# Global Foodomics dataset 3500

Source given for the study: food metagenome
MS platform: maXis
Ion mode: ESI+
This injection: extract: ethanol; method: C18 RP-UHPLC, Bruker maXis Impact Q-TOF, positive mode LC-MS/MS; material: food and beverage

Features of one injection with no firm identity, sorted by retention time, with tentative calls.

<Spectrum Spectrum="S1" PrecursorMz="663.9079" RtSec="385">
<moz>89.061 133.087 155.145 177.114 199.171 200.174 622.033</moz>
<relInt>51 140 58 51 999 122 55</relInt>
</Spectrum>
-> Small ions: 155.145 C10H19O+, 89.061 C4H9O2+.

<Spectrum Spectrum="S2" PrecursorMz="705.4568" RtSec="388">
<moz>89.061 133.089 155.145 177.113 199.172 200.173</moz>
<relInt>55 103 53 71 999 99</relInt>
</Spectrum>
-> Small ions: 155.145 C10H19O+, 89.061 C4H9O2+.

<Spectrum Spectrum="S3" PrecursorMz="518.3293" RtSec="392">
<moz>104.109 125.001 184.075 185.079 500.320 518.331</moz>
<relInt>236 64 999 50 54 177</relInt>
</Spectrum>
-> Likely formula C26H48NO7P ([M+H]+, ion C26H49NO7P+). Likely class: Glycerophospholipids. (p = 0.89).
Annotated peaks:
- 518.331: C26H49NO7P+ precursor
- 500.320: C26H47NO6P+
- 125.001: C2H6O4P+
